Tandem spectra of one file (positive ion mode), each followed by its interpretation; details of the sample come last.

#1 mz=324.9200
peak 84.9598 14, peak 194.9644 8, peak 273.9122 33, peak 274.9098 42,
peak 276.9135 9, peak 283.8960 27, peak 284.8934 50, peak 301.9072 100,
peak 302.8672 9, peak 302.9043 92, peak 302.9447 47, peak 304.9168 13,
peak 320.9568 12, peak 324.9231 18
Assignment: Reads as inorganic or metal-containing ion. Estimated probability 0.80. tR 33 s.

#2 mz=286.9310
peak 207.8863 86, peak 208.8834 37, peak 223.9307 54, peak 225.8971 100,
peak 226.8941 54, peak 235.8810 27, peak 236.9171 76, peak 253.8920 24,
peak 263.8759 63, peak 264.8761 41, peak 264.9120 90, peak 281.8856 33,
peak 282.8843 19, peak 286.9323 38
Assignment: Reads as inorganic or metal-containing ion. Estimated probability 0.80. tR 33 s.

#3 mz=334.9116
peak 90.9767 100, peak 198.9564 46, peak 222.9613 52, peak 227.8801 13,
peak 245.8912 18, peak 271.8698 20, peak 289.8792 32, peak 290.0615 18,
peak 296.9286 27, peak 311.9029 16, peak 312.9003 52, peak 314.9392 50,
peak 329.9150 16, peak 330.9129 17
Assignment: Reads as inorganic or metal-containing ion. Estimated probability 0.65. tR 36 s.

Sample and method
Source given for the study: environmental samples
Acquired on: Q Exactive
Preparation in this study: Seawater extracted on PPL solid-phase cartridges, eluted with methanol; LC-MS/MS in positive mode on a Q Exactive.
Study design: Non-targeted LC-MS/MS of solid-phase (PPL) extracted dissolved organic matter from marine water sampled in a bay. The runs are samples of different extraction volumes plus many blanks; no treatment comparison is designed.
Method: positive mode
Extract: PPL solid-phase extraction
Material: seawater dissolved organic matter
Study: Marine DOM Hawaii K-Bay Survey
Repository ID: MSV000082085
